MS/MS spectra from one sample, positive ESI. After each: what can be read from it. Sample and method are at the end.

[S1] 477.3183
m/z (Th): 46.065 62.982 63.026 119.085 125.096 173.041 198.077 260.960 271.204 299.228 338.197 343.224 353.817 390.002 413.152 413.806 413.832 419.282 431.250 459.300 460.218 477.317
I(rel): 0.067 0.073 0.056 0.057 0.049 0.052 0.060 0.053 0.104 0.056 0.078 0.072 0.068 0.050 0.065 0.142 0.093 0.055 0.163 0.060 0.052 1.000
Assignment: By mass alone: 125.096 C8H13O+, 119.085 C9H11+, 46.065 C2H8N+. RT 10.9 min.

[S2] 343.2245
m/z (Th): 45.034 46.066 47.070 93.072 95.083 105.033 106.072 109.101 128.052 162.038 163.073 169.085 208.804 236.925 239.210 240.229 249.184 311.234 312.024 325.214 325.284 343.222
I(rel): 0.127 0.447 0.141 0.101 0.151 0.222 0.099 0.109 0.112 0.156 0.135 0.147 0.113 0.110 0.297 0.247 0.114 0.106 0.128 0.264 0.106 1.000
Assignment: Tentative composition C20H32NaO3+. RT 10.9 min.

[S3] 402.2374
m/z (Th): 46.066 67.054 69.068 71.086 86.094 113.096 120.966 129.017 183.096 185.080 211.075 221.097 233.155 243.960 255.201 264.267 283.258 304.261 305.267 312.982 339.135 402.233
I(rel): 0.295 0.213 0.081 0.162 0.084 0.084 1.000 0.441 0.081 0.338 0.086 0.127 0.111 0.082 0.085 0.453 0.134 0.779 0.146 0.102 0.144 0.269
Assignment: Tentative composition C18H38NNaO5P+. RT 10.9 min.

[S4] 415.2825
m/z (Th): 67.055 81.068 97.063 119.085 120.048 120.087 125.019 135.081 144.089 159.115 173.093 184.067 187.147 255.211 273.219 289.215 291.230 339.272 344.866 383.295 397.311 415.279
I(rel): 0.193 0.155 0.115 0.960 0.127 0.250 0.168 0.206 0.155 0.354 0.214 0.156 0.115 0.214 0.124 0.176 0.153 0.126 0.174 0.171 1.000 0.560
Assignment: The ion is C24H40NaO4+. This ion alone may not settle the call. RT 10.9 min.

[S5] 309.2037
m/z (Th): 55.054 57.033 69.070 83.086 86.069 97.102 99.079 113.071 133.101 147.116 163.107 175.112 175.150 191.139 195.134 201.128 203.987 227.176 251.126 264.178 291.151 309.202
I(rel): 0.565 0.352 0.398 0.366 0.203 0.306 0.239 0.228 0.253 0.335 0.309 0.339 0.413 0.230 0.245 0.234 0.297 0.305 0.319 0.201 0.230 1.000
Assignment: By mass alone: 133.101 C10H13+, 97.102 C7H13+, 83.086 C6H11+, 69.070 C5H9+, 57.033 C3H5O+, 55.054 C4H7+. RT 10.9 min.

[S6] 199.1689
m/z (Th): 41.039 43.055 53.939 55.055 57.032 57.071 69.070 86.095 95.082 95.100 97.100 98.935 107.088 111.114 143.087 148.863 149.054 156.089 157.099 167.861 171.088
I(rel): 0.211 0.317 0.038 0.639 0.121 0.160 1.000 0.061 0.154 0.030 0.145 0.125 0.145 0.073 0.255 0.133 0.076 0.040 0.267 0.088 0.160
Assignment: C12H23O2+; most likely C12H22O2 as [M+H]+. No structure assigned. (p = 0.86). RT 11.0 min.
Chance of each structure for C12H22O2 [M+H]+: Citronellyloxyacetaldehyde, CC(C)=CCCC(C)CCOCC=O: 24% | Citronellyl acetate, CC(=O)OCCC(C)CCC=C(C)C: 12% | 5-Dodecanolide, CCCCCCCC1CCCC(=O)O1: 3% | something else: 61%
Peak assignments: 41.039 C3H5+ | 43.055 C3H7+ | 55.055 C4H7+ | 57.071 C4H9+ | 69.070 C5H9+ | 97.100 C7H13+

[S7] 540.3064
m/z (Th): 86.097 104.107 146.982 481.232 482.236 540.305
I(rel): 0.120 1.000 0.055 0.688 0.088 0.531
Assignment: C26H48NNaO7P+; most likely C26H48NO7P as [M+Na]+. No structure assigned. (p = 0.99). RT 11.0 min.
Peak assignments: 86.097 C5H12N+ | 104.107 C5H14NO+ | 146.982 C2H5NaO4P+ | 481.232 C23H39NaO7P+ (C3H9N lost) | 540.305 C26H48NNaO7P+ (precursor)

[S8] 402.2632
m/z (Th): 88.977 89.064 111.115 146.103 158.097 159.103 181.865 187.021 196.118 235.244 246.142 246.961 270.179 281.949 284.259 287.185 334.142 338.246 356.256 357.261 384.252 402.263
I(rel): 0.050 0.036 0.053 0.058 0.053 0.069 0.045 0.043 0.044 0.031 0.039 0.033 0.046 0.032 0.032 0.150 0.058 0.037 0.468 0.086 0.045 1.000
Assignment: C24H36NO4+; most likely C24H35NO4 as [M+H]+. No structure assigned. (p = 0.77). RT 11.0 min.
Chance of each structure for C24H35NO4 [M+H]+: Aspochalasin J, CC1=CC2C=C(C)C(C)C3C(CC(C)C)NC(=O)C23OC(=O)C=CC(O)CCC1: 42% | Aspochalasin M, CC1=CC2C=C(C)C(C)C3C(CC(C)C)NC(=O)C23C(=O)CCC(O)C(=O)CC1: 13% | CC1=CC2C=C(C)C(C)C3C(CC(C)C)NC(=O)C23OC(=O)C=CCC(O)CC1: 8% | something else: 37%
Peak assignments: 159.103 C11H13N+• | 338.246 C23H32NO+ (CH2O2 + H2O lost) | 356.256 C23H34NO2+ (CH2O2 lost) | 384.252 C24H34NO3+ (H2O lost) | 402.263 C24H36NO4+ (precursor)

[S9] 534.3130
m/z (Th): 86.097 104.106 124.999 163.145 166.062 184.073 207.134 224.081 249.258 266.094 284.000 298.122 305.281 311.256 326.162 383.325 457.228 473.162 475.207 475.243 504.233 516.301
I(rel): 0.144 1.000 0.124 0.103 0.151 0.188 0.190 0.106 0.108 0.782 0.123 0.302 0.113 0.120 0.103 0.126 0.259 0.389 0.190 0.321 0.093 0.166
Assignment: Neutral losses: H2O to 516.301. By mass alone: 104.106 C5H14NO+, 86.097 C5H12N+. RT 11.0 min.

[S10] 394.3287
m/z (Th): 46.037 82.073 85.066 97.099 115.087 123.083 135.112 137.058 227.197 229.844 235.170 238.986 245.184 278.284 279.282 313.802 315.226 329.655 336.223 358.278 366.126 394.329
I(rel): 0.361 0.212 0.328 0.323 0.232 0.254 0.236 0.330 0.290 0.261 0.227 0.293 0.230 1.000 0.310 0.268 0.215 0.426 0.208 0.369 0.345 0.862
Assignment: By mass alone: 135.112 C5H15N2O2+, 115.087 C5H11N2O+. RT 11.0 min.

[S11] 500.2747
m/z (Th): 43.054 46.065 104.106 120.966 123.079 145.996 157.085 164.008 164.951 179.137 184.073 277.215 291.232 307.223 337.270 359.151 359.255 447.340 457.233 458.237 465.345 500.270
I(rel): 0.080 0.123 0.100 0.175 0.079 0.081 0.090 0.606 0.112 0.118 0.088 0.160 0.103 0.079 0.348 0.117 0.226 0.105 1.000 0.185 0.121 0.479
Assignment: Tentative composition C23H44NNaO7P+. (p = 0.73). RT 11.1 min.
Peak assignments: 43.054 C3H7+ | 46.065 C2H8N+ | 104.106 C5H14NO+ | 123.079 C8H11O+ | 157.085 C8H13O3+ | 164.008 C2H8NNaO4P+ | 277.215 C18H29O2+ | 291.232 C19H31O2+ | 307.223 C17H32NaO3+ | 337.270 C19H38NaO3+ | 359.255 C21H36NaO3+ | 457.233 C21H39NaO7P+ (C2H5N lost) | 500.270 C23H44NNaO7P+ (precursor)

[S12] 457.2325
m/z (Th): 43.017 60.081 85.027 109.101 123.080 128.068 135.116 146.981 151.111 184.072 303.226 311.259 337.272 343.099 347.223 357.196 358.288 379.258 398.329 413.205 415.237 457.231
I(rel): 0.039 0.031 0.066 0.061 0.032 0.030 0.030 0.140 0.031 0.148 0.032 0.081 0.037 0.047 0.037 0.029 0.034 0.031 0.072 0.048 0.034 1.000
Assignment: By mass alone: 135.116 C10H15+, 109.101 C8H13+, 60.081 C3H10N+, 43.017 C2H3O+. RT 11.1 min.

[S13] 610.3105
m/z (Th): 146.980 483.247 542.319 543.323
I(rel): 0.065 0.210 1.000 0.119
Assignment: Tentative composition C29H50NNaO9P+. This ion alone may not settle the call. (p = 0.60). RT 11.1 min.
Peak assignments: 483.247 C23H41NaO7P+

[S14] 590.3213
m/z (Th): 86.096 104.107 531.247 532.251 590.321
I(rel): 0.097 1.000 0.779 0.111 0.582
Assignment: A weak lead: LPC 22:6, C30H50NO7P, [M+Na]+. (p = 0.68). RT 11.2 min.
Peak assignments: 86.096 C5H12N+ | 104.107 C5H14NO+ | 531.247 C27H41NaO7P+ (C3H9N lost) | 590.321 C30H50NNaO7P+ (precursor)

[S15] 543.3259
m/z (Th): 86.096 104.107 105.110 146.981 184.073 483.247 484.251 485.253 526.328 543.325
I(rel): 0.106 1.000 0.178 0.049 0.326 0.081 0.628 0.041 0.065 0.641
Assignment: Neutral losses: C3H9N to 484.251. By mass alone: 104.107 C5H14NO+, 86.096 C5H12N+. RT 11.2 min.

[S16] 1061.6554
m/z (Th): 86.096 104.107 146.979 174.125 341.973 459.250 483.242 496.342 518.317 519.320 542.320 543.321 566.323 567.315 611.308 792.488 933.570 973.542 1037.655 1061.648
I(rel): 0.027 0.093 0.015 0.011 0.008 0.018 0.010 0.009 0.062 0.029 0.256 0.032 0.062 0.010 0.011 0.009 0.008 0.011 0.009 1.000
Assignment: Tentative composition C52H100N2NaO14P2+. RT 11.3 min.

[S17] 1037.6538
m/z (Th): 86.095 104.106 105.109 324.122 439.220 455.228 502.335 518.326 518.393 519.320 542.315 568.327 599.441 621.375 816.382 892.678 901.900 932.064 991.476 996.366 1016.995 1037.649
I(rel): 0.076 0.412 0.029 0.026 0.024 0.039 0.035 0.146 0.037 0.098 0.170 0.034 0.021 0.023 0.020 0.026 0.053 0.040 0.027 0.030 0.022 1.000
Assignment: A weak lead: LPC 17:1, C25H50NO7P, [2M+Na]+. This ion alone may not settle the call. (p = 0.62). RT 11.3 min.
Peak assignments: 104.106 C5H14NO+ | 324.122 C19H18NO4+ | 1037.649 C50H100N2NaO14P2+ (precursor)

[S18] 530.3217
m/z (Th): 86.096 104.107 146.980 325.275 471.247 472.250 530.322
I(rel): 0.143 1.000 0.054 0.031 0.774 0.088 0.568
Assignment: A weak lead: LPC 17:1, C25H50NO7P, [M+Na]+. (p = 0.66). RT 11.3 min.
Peak assignments: 86.096 C5H12N+ | 104.107 C5H14NO+ | 471.247 C22H41NaO7P+ (C3H9N lost) | 530.322 C25H50NNaO7P+ (precursor)

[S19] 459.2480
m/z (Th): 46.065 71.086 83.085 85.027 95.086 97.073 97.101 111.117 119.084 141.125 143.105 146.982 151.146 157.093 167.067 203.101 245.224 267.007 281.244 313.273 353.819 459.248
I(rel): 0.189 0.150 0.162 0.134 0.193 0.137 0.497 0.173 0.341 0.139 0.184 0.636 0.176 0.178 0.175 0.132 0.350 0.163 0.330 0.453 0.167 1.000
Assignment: Tentative composition C21H41NaO7P+. A better scan would help confirm this. (p = 0.79). RT 11.3 min.
Peak assignments: 71.086 C5H11+ | 83.085 C6H11+ | 97.101 C7H13+ | 111.117 C8H15+ | 119.084 C9H11+ | 146.982 C2H5NaO4P+ | 167.067 C7H12NaO3+ | 281.244 C16H34NaO2+ | 313.273 C19H37O3+ | 459.248 C21H41NaO7P+ (precursor)

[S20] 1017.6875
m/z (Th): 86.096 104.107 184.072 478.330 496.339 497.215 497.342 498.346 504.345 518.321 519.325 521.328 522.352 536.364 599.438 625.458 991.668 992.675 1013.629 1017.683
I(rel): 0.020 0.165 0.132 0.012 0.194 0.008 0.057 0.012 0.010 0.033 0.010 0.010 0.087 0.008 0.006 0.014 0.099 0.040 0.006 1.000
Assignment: By mass alone: 104.107 C5H14NO+, 86.096 C5H12N+. RT 11.4 min.

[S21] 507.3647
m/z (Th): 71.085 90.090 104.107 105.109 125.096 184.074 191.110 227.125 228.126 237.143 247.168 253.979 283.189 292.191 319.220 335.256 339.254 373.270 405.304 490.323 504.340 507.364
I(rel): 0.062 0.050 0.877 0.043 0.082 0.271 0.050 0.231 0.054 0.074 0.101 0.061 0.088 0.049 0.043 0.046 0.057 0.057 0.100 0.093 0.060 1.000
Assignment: By mass alone: 125.096 C8H13O+, 104.107 C5H14NO+, 71.085 C5H11+. RT 11.5 min.

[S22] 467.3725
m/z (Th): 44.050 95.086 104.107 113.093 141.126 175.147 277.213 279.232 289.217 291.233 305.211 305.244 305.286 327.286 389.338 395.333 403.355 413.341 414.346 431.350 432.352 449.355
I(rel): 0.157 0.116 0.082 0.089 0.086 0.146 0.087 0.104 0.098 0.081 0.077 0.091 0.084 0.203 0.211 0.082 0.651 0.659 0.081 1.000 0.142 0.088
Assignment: Tentative composition C28H51O5+. This ion alone may not settle the call. (p = 0.62). RT 11.5 min.
Peak assignments: 95.086 C7H11+ | 141.126 C9H17O+ | 175.147 C13H19+ | 279.232 C18H31O2+ | 291.233 C19H31O2+ | 403.355 C27H47O2+ (CH2O2 + H2O lost) | 413.341 C28H45O2+ (3 H2O lost) | 431.350 C28H47O3+ (2 H2O lost)

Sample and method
Source: Homo sapiens
Instrument: 6545 Q-TOF LC/MS
Sample: method: reversed-phase LC; dose: 5 uL injection
Dataset: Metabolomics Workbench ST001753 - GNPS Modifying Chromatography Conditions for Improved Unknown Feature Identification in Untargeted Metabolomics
